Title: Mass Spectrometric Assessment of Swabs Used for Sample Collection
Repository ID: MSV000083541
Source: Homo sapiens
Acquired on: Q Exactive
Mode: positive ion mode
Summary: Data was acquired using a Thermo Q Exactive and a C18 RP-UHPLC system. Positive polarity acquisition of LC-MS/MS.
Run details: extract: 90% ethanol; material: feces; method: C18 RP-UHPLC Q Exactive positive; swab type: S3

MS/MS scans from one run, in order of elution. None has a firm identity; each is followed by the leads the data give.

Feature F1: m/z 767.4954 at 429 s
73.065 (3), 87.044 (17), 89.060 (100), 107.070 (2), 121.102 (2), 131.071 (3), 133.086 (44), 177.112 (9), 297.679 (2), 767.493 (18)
Fragments with one fitting formula: 133.086 C6H13O3+, 89.060 C4H9O2+, 87.044 C4H7O2+. Often a marker: 133.086 (polyethylene glycol unit), 89.060 (polyethylene glycol unit); isomers are possible. Formula: undetermined. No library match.

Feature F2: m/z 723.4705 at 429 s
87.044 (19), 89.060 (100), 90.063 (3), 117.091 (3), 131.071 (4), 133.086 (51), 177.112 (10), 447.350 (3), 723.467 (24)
Fragments with one fitting formula: 133.086 C6H13O3+, 89.060 C4H9O2+, 87.044 C4H7O2+. Often a marker: 133.086 (polyethylene glycol unit), 89.060 (polyethylene glycol unit); isomers are possible. Ranked ion formulas (unconfirmed): C39H68N2O8P+, score 0.11. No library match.

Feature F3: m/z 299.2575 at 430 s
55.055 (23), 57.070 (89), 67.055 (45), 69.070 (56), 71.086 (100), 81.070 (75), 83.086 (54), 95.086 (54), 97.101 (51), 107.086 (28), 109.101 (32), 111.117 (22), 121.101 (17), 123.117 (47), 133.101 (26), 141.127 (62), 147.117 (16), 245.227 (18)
C18H35O3+; most likely C18H34O3 as [M+H]+. No structure assigned.
Assigned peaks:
  55.055: C4H7+
  57.070: C4H9+
  67.055: C5H7+
  69.070: C5H9+
  71.086: C5H11+
  81.070: C6H9+
  83.086: C6H11+
  95.086: C7H11+
  97.101: C7H13+
  107.086: C8H11+
  109.101: C8H13+
  111.117: C8H15+
  123.117: C9H15+
  133.101: C10H13+
  141.127: C9H17O+
  147.117: C11H15+
  245.227: C18H29+
Candidates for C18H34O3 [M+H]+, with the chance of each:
  9-Oxooctadecanoic acid, CCCCCCCCCC(=O)CCCCCCCC(=O)O: 0.30
  10-Oxooctadecanoic acid, CCCCCCCCC(=O)CCCCCCCCC(=O)O: 0.05
  FA 18:1+1O, CCCCCCCCC1OC1CCCCCCCC(=O)O: 0.04
  something else: 0.61

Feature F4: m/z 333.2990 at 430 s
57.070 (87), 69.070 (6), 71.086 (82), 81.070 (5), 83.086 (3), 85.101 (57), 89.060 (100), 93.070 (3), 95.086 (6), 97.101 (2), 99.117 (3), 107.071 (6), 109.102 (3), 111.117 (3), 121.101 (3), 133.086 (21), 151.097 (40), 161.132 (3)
Tentatively 2-[2-(2-tridecoxyethoxy)ethoxy]ethanol, CCCCCCCCCCCCCOCCOCCOCCO or a related isomer (C19H40O4, [M+H]+).
Assigned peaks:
  57.070: C4H9+
  69.070: C5H9+
  71.086: C5H11+
  81.070: C6H9+
  85.101: C6H13+
  95.086: C7H11+
  107.071: C4H11O3+
  151.097: C6H15O4+
Candidates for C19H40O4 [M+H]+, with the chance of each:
  2-[2-(2-tridecoxyethoxy)ethoxy]ethanol, CCCCCCCCCCCCCOCCOCCOCCO: 0.64
  2-[2-[2-(11-methyldodecoxy)ethoxy]ethoxy]ethanol, CC(C)CCCCCCCCCCOCCOCCOCCO: 0.04
  something else: 0.32

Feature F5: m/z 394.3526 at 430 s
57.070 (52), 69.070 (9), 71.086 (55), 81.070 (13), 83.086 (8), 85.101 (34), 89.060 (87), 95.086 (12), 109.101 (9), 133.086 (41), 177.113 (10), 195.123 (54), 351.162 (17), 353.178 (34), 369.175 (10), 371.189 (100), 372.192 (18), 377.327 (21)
C21H48NO5+; most likely C21H44O5 as [M+NH4]+. No structure assigned.
Assigned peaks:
  57.070: C4H9+
  69.070: C5H9+
  71.086: C5H11+
  81.070: C6H9+
  83.086: C6H11+
  85.101: C6H13+
  95.086: C7H11+
  109.101: C8H13+
  195.123: C8H19O5+
  377.327: C21H45O5+
Candidates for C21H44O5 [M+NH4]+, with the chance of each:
  2-[2-[2-(2-tridecoxyethoxy)ethoxy]ethoxy]ethanol, CCCCCCCCCCCCCOCCOCCOCCOCCO: 0.30
  2-[2-[2-[2-(11-methyldodecoxy)ethoxy]ethoxy]ethoxy]ethanol, CC(C)CCCCCCCCCCOCCOCCOCCOCCO: 0.05
  something else: 0.65

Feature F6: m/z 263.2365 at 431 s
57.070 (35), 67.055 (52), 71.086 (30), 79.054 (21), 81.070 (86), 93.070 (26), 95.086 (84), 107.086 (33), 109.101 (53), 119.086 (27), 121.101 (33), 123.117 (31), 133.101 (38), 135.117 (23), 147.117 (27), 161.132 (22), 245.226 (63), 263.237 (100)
Ion formula C18H31O+; adduct and structure open.
Assigned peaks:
  57.070: C4H9+
  67.055: C5H7+
  71.086: C5H11+
  79.054: C6H7+
  81.070: C6H9+
  93.070: C7H9+
  95.086: C7H11+
  107.086: C8H11+
  109.101: C8H13+
  119.086: C9H11+
  123.117: C9H15+
  133.101: C10H13+
  135.117: C10H15+
  147.117: C11H15+
  161.132: C12H17+
  245.226: C18H29+
  263.237: C18H31O+ precursor

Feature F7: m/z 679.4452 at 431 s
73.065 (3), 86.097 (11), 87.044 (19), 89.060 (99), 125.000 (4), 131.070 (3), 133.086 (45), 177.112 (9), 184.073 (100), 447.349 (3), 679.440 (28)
Fragments with one fitting formula: 133.086 C6H13O3+, 89.060 C4H9O2+, 87.044 C4H7O2+, 86.097 C5H12N+. Often a marker: 133.086 (polyethylene glycol unit), 89.060 (polyethylene glycol unit); isomers are possible. Formula: undetermined. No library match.

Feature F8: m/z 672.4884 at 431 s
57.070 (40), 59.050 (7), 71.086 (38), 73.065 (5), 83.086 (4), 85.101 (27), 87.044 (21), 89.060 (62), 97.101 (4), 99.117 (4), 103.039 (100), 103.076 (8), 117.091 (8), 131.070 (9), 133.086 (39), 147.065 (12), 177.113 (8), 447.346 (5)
Tentatively CCCCCCCCCCCCCOCCOCCOCCOCCOCCOCCOCCOCCOCCOCC(=O)O or a related isomer (C33H66O12, [M+NH4]+).
Assigned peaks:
  57.070: C4H9+
  59.050: C3H7O+
  71.086: C5H11+
  73.065: C4H9O+
  83.086: C6H11+
  85.101: C6H13+
  87.044: C4H7O2+
  89.060: C4H9O2+
  97.101: C7H13+
  99.117: C7H15+
  103.039: C4H7O3+
  103.076: C5H11O2+
  117.091: C6H13O2+
  131.070: C6H11O3+
  133.086: C6H13O3+
  147.065: C6H11O4+
  177.113: C8H17O4+
Candidates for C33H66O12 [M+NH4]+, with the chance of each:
  CCCCCCCCCCCCCOCCOCCOCCOCCOCCOCCOCCOCCOCCOCC(=O)O: 0.53
  something else: 0.47

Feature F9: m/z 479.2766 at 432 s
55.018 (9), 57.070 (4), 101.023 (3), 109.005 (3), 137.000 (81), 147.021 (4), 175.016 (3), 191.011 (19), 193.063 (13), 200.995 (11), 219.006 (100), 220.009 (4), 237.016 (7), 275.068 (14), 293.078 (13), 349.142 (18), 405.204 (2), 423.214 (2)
Ranked ion formulas (unconfirmed): C23H44O8P+, score 0.81; C28H40NaO5+, score 0.11. If right, neutral C23H43O8P, [M+H]+. Under C23H44O8P+: assigned ions: 349.142 C15H26O7P+, 293.078 C11H18O7P+, 237.016 C7H10O7P+, 219.006 C7H8O6P+, 200.995 C7H6O5P+, 193.063 C7H14O4P+, 191.011 C6H8O5P+, 137.000 C3H6O4P+, 55.018 C3H3O+. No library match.

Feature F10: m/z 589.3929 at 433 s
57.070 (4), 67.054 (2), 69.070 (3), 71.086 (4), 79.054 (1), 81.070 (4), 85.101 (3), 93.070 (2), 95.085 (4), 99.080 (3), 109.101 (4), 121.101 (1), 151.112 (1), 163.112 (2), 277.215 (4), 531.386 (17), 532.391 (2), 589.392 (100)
C29H58NaO10+; most likely C29H58O10 as [M+Na]+. No structure assigned.
Assigned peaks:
  57.070: C4H9+
  67.054: C5H7+
  69.070: C5H9+
  71.086: C5H11+
  79.054: C6H7+
  81.070: C6H9+
  85.101: C6H13+
  93.070: C7H9+
  95.085: C7H11+
  99.080: C6H11O+
  109.101: C8H13+
  151.112: C10H15O+
  163.112: C11H15O+
  531.386: C27H56NaO8+
  589.392: C29H58NaO10+ precursor
Candidates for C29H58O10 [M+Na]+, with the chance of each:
  CCCCCCCCCCCCCOCCOCCOCCOCCOCCOCCOCCOCC(=O)O: 0.44
  something else: 0.56

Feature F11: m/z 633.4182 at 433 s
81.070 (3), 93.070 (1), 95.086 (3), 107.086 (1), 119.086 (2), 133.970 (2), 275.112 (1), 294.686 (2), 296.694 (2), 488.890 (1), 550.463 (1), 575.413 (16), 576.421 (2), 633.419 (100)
Fragments with one fitting formula: 119.086 C9H11+, 107.086 C8H11+, 95.086 C7H11+, 93.070 C7H9+, 81.070 C6H9+. Ranked ion formulas (unconfirmed): C33H61O11+, score 0.11. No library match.

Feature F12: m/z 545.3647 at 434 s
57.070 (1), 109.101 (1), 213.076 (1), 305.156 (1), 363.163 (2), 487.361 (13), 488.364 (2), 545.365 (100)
Likely CCCCCCCCCCCCCOCCOCCOCCOCCOCCOCCOCC(=O)O or a close isomer (C27H54O9, [M+Na]+).
Assigned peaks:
  57.070: C4H9+
  109.101: C8H13+
  213.076: C10H13O5+
  363.163: C14H28NaO9+
  545.365: C27H54NaO9+ precursor
Candidates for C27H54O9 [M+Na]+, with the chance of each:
  CCCCCCCCCCCCCOCCOCCOCCOCCOCCOCCOCC(=O)O: 0.72
  something else: 0.28

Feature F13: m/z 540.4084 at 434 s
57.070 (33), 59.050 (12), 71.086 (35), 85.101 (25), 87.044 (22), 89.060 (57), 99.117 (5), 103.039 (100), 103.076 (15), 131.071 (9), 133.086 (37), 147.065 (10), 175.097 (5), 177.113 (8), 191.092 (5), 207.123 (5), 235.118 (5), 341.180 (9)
Tentatively CCCCCCCCCCCCCOCCOCCOCCOCCOCCOCCOCC(=O)O or a related isomer (C27H54O9, [M+NH4]+).
Assigned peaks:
  57.070: C4H9+
  59.050: C3H7O+
  71.086: C5H11+
  85.101: C6H13+
  87.044: C4H7O2+
  89.060: C4H9O2+
  99.117: C7H15+
  103.039: C4H7O3+
  103.076: C5H11O2+
  131.071: C6H11O3+
  133.086: C6H13O3+
  147.065: C6H11O4+
  175.097: C8H15O4+
  177.113: C8H17O4+
  191.092: C8H15O5+
  207.123: C9H19O5+
  235.118: C10H19O6+
  341.180: C14H29O9+
Candidates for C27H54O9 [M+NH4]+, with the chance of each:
  CCCCCCCCCCCCCOCCOCCOCCOCCOCCOCCOCC(=O)O: 0.68
  something else: 0.32

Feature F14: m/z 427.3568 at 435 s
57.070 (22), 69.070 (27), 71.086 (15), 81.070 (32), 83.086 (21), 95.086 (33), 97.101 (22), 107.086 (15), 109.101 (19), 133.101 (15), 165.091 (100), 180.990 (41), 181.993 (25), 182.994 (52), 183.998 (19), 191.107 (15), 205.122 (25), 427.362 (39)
Ion formula C29H47O2+; adduct and structure open. A better scan would help confirm this.
Assigned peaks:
  57.070: C4H9+
  69.070: C5H9+
  71.086: C5H11+
  81.070: C6H9+
  83.086: C6H11+
  95.086: C7H11+
  97.101: C7H13+
  107.086: C8H11+
  109.101: C8H13+
  133.101: C10H13+
  165.091: C10H13O2+
  191.107: C12H15O2+
  205.122: C13H17O2+
  427.362: C29H47O2+ precursor
Candidates, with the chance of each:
  Stigmast-4-ene-3,6-dione, CCC(CCC(C)C1CCC2C3CC(=O)C4=CC(=O)CCC4(C)C3CCC12C)C(C)C as [M+H]+: 0.35
  CCC(CCC(C)C1CCC2C3COC(=O)C4CC(O)C(O)CC4(C)C3CCC12C)C(C)C as [M+H-2H2O]+: 0.07
  something else: 0.58

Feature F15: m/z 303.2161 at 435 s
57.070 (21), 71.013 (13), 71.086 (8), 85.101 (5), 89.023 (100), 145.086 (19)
[M+H]+ of C16H30O5; best candidate, uncertain: dibutyl 2-butoxybutanedioate, CCCCOC(=O)CC(OCCCC)C(=O)OCCCC.
Assigned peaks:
  57.070: C4H9+
  71.013: C3H3O2+
  71.086: C5H11+
  85.101: C6H13+
  89.023: C3H5O3+
  145.086: C7H13O3+
Candidates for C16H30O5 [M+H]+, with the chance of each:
  dibutyl 2-butoxybutanedioate, CCCCOC(=O)CC(OCCCC)C(=O)OCCCC: 0.59
  bis(2-methylpropyl) 2-(2-methylpropoxy)butanedioate, CC(C)COC(=O)CC(OCC(C)C)C(=O)OCC(C)C: 0.09
  something else: 0.32

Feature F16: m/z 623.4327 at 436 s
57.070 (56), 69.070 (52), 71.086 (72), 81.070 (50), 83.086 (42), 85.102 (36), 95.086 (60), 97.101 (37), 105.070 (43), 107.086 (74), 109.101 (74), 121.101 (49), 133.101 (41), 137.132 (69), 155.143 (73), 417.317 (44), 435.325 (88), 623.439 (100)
Fragments with one fitting formula: 155.143 C10H19O+, 137.132 C10H17+, 133.101 C10H13+, 109.101 C8H13+, 107.086 C8H11+, 105.070 C8H9+, 97.101 C7H13+, 95.086 C7H11+, 85.102 C6H13+, 83.086 C6H11+, 81.070 C6H9+, 71.086 C5H11+, 69.070 C5H9+, 57.070 C4H9+. Formula: undetermined. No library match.

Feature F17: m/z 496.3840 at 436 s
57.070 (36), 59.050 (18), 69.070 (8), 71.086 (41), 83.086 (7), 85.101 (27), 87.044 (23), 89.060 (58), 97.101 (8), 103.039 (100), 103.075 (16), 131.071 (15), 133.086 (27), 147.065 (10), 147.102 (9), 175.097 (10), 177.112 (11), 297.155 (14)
Tentatively CCCCCCCCCCCCCOCCOCCOCCOCCOCCOCC(=O)O or a related isomer (C25H50O8, [M+NH4]+).
Assigned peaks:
  57.070: C4H9+
  59.050: C3H7O+
  69.070: C5H9+
  71.086: C5H11+
  83.086: C6H11+
  85.101: C6H13+
  87.044: C4H7O2+
  89.060: C4H9O2+
  97.101: C7H13+
  103.039: C4H7O3+
  103.075: C5H11O2+
  131.071: C6H11O3+
  133.086: C6H13O3+
  147.065: C6H11O4+
  147.102: C7H15O3+
  175.097: C8H15O4+
  177.112: C8H17O4+
  297.155: C12H25O8+
Candidates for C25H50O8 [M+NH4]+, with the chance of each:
  CCCCCCCCCCCCCOCCOCCOCCOCCOCCOCC(=O)O: 0.60
  something else: 0.40

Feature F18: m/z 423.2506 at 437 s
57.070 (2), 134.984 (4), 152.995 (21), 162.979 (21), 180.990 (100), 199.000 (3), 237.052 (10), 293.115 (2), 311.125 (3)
[M+H]+ of C20H39O7P; best candidate, uncertain: dibutyl 2-dibutoxyphosphorylbutanedioate, CCCCOC(=O)CC(C(=O)OCCCC)P(=O)(OCCCC)OCCCC.
Assigned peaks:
  152.995: C3H6O5P+
  162.979: C4H4O5P+
  180.990: C4H6O6P+
  237.052: C8H14O6P+
Candidates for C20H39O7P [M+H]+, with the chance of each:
  dibutyl 2-dibutoxyphosphorylbutanedioate, CCCCOC(=O)CC(C(=O)OCCCC)P(=O)(OCCCC)OCCCC: 0.64
  something else: 0.36

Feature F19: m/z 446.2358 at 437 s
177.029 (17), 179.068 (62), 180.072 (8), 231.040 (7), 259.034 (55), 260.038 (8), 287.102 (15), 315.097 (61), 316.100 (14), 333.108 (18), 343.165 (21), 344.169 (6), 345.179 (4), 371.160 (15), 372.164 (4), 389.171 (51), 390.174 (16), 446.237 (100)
C20H39NaO7P+; most likely C20H39O7P as [M+Na]+. No structure assigned. The selected precursor is its M+1 isotope peak.

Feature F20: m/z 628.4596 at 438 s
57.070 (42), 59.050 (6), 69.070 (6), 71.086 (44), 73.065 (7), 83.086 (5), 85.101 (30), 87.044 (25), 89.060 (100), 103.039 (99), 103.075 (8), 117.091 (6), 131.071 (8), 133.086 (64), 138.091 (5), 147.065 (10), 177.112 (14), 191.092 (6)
Tentatively CCCCCCCCCCCCCOCCOCCOCCOCCOCCOCCOCCOCCOCC(=O)O or a related isomer (C31H62O11, [M+NH4]+). Likely class: Carboxylic acids and derivatives.
Assigned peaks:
  57.070: C4H9+
  59.050: C3H7O+
  69.070: C5H9+
  71.086: C5H11+
  73.065: C4H9O+
  83.086: C6H11+
  85.101: C6H13+
  87.044: C4H7O2+
  89.060: C4H9O2+
  103.039: C4H7O3+
  103.075: C5H11O2+
  117.091: C6H13O2+
  131.071: C6H11O3+
  133.086: C6H13O3+
  147.065: C6H11O4+
  177.112: C8H17O4+
  191.092: C8H15O5+
Candidates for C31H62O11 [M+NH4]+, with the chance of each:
  CCCCCCCCCCCCCOCCOCCOCCOCCOCCOCCOCCOCCOCC(=O)O: 0.58
  something else: 0.42

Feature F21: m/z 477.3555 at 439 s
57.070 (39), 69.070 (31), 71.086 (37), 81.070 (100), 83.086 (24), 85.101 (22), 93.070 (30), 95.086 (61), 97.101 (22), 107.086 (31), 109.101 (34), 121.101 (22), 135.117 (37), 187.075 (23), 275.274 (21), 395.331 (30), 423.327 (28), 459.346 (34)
C29H49O5+; most likely C29H48O5 as [M+H]+. No structure assigned.
Assigned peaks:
  57.070: C4H9+
  69.070: C5H9+
  71.086: C5H11+
  81.070: C6H9+
  83.086: C6H11+
  85.101: C6H13+
  93.070: C7H9+
  95.086: C7H11+
  97.101: C7H13+
  107.086: C8H11+
  109.101: C8H13+
  135.117: C10H15+
  187.075: C12H11O2+
  275.274: C20H35+
  395.331: C28H43O+
  423.327: C29H43O2+
  459.346: C29H47O4+

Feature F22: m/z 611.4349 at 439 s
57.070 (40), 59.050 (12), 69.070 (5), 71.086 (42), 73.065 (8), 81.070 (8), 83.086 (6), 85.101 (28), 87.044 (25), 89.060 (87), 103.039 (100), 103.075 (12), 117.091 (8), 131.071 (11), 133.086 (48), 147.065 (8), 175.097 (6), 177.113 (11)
Tentatively CCCCCCCCCCCCCOCCOCCOCCOCCOCCOCCOCCOCCOCC(=O)O or a related isomer (C31H62O11, [M+H]+).
Assigned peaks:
  57.070: C4H9+
  59.050: C3H7O+
  69.070: C5H9+
  71.086: C5H11+
  73.065: C4H9O+
  81.070: C6H9+
  83.086: C6H11+
  85.101: C6H13+
  87.044: C4H7O2+
  89.060: C4H9O2+
  103.039: C4H7O3+
  103.075: C5H11O2+
  117.091: C6H13O2+
  131.071: C6H11O3+
  133.086: C6H13O3+
  147.065: C6H11O4+
  175.097: C8H15O4+
  177.113: C8H17O4+
Candidates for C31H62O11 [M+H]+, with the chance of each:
  CCCCCCCCCCCCCOCCOCCOCCOCCOCCOCCOCCOCCOCC(=O)O: 0.53
  something else: 0.47

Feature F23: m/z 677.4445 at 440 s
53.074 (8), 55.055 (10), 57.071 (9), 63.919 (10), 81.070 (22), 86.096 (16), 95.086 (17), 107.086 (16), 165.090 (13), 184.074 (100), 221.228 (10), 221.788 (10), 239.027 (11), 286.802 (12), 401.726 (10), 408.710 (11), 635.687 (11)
Fragments with one fitting formula: 107.086 C8H11+, 95.086 C7H11+, 86.096 C5H12N+, 81.070 C6H9+, 57.071 C4H9+, 55.055 C4H7+. Formula: undetermined. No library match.

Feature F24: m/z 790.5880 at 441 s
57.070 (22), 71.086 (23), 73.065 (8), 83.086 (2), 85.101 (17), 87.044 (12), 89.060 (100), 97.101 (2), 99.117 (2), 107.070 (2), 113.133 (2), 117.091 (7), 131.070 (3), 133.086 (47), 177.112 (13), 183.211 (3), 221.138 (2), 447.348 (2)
C39H84NO14+; most likely C39H80O14 as [M+NH4]+. No structure assigned.
Assigned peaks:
  57.070: C4H9+
  71.086: C5H11+
  73.065: C4H9O+
  85.101: C6H13+
  87.044: C4H7O2+
  89.060: C4H9O2+
  117.091: C6H13O2+
  133.086: C6H13O3+
  177.112: C8H17O4+
Candidates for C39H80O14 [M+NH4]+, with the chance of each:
  CCCCCCCCCCCCCOCCOCCOCCOCCOCCOCCOCCOCCOCCOCCOCCOCCOCCO: 0.26
  CC(C)CCCCCCCCCCOCCOCCOCCOCCOCCOCCOCCOCCOCCOCCOCCOCCOCCO: 0.05
  something else: 0.69

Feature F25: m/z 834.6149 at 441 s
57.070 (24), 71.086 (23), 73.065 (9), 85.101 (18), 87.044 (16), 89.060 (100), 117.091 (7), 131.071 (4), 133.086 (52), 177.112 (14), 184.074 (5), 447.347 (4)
C41H88NO15+; most likely C41H84O15 as [M+NH4]+. No structure assigned.
Assigned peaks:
  57.070: C4H9+
  71.086: C5H11+
  73.065: C4H9O+
  85.101: C6H13+
  87.044: C4H7O2+
  89.060: C4H9O2+
  117.091: C6H13O2+
  133.086: C6H13O3+
  177.112: C8H17O4+
Candidates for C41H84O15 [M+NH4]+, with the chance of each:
  CCCCCCCCCCCCCOCCOCCOCCOCCOCCOCCOCCOCCOCCOCCOCCOCCOCCOCCO: 0.28
  CC(C)CCCCCCCCCCOCCOCCOCCOCCOCCOCCOCCOCCOCCOCCOCCOCCOCCOCCO: 0.06
  something else: 0.66
